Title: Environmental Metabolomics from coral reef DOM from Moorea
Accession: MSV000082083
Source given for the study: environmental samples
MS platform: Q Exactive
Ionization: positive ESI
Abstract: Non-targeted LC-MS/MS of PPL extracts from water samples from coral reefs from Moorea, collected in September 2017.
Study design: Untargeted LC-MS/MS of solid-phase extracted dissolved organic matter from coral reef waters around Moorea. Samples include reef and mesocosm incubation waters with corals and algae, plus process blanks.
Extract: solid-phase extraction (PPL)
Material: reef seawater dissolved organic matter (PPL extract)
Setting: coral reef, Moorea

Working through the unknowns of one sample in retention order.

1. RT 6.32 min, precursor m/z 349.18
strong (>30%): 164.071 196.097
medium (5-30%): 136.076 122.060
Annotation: Fragments with one fitting formula: 136.076 C8H10NO+, 122.060 C7H8NO+.

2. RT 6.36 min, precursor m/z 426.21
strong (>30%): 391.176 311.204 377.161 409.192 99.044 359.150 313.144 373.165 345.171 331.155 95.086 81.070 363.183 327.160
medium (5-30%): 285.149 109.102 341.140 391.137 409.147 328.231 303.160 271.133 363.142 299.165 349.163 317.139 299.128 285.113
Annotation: Fragments with one fitting formula: 109.102 C8H13+, 99.044 C5H7O2+, 95.086 C7H11+, 81.070 C6H9+.

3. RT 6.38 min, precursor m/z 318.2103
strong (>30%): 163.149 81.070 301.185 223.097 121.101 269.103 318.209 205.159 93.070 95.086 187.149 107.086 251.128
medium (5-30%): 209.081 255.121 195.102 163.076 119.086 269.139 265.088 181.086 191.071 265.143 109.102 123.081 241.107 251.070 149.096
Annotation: Fragments with one fitting formula: 109.102 C8H13+, 107.086 C8H11+, 95.086 C7H11+, 93.070 C7H9+, 81.070 C6H9+.

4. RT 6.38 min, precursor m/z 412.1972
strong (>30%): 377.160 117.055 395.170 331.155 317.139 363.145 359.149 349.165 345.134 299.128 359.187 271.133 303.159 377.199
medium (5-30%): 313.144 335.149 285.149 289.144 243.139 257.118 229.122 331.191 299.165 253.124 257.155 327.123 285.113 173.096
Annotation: Fragments with one fitting formula: 117.055 C5H9O3+.

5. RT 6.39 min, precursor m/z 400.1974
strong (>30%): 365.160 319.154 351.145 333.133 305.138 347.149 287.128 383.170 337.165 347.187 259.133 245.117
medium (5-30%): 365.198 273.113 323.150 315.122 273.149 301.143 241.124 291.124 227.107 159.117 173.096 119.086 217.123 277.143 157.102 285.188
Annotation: Fragments with one fitting formula: 159.117 C12H15+, 157.102 C12H13+, 119.086 C9H11+.

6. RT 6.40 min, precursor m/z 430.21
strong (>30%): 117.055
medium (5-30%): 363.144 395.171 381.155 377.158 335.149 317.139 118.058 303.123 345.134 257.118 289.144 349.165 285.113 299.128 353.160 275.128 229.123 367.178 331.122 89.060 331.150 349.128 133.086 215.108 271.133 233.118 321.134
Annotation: Fragments with one fitting formula: 133.086 C6H13O3+, 117.055 C5H9O3+, 89.060 C4H9O2+.

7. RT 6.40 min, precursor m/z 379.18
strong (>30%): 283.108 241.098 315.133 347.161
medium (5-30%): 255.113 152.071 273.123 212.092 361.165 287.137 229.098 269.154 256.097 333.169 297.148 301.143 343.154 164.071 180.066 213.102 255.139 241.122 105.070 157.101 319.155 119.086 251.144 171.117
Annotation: Fragments with one fitting formula: 171.117 C13H15+, 157.101 C12H13+, 152.071 C8H10NO2+, 119.086 C9H11+, 105.070 C8H9+.

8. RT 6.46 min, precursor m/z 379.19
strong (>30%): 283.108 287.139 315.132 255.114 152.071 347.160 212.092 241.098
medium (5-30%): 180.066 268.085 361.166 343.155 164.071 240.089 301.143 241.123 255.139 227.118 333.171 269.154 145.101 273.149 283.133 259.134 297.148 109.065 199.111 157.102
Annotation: Fragments with one fitting formula: 157.102 C12H13+, 152.071 C8H10NO2+, 145.101 C11H13+, 109.065 C7H9O+.

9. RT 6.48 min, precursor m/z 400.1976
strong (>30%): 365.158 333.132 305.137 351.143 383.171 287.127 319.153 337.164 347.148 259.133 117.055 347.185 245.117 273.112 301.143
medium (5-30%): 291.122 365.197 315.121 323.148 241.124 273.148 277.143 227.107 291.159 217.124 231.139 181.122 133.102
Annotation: Fragments with one fitting formula: 133.102 C10H13+, 117.055 C5H9O3+.

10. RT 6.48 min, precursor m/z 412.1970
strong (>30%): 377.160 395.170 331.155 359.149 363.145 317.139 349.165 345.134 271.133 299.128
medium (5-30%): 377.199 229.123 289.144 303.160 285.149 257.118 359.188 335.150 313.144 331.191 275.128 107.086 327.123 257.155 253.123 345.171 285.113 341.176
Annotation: Fragments with one fitting formula: 107.086 C8H11+.

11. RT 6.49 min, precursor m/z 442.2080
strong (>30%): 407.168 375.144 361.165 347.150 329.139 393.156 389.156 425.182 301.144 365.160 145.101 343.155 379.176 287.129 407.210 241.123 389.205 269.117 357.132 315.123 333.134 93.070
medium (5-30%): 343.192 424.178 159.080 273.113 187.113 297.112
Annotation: Fragments with one fitting formula: 159.080 C11H11O+, 145.101 C11H13+, 93.070 C7H9+.

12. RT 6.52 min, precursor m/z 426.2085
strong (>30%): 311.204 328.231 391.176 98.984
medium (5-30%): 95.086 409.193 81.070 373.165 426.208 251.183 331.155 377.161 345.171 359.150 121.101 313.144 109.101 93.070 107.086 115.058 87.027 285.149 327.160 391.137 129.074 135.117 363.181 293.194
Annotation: Fragments with one fitting formula: 121.101 C9H13+, 109.101 C8H13+, 95.086 C7H11+, 93.070 C7H9+, 81.070 C6H9+.

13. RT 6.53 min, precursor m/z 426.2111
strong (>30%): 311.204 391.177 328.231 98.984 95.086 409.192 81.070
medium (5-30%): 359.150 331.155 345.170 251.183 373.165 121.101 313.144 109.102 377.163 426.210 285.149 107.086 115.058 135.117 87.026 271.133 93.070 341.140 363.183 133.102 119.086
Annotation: Fragments with one fitting formula: 121.101 C9H13+, 109.102 C8H13+, 107.086 C8H11+, 95.086 C7H11+, 81.070 C6H9+.

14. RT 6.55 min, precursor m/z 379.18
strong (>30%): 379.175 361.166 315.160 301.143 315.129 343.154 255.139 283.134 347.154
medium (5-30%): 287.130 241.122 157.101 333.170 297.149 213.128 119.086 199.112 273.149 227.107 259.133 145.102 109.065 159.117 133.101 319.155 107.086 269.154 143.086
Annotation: Probably not a sample metabolite as such: calcium adduct ion, CaC16H34NO4Cl+.

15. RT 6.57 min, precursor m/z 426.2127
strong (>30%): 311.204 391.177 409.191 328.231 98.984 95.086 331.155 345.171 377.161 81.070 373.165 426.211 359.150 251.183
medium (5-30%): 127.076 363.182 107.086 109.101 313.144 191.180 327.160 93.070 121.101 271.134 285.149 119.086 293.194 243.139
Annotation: Fragments with one fitting formula: 127.076 C7H11O2+, 109.101 C8H13+, 107.086 C8H11+, 95.086 C7H11+, 81.070 C6H9+.

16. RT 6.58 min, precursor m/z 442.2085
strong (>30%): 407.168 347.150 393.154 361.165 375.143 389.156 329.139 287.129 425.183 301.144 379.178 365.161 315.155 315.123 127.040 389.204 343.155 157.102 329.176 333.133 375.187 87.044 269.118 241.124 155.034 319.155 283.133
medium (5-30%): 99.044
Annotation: Fragments with one fitting formula: 157.102 C12H13+, 155.034 C7H7O4+, 127.040 C6H7O3+, 99.044 C5H7O2+, 87.044 C4H7O2+.

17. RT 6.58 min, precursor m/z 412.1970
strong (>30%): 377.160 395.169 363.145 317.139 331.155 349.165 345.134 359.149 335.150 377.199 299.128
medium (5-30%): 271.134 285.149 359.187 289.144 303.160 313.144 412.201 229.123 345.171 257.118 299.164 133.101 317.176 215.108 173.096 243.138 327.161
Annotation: Fragments with one fitting formula: 133.101 C10H13+.

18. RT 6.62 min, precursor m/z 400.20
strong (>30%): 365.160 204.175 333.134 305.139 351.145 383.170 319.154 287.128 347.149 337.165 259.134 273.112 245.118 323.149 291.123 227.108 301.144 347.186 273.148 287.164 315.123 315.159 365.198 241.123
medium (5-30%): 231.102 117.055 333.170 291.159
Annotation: Fragments with one fitting formula: 117.055 C5H9O3+.

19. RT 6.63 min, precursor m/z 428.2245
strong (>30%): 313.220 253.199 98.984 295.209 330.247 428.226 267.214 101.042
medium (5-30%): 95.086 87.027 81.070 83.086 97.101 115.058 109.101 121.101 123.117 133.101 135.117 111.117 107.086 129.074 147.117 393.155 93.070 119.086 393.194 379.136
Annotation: Fragments with one fitting formula: 109.101 C8H13+, 97.101 C7H13+, 95.086 C7H11+, 83.086 C6H11+, 81.070 C6H9+.
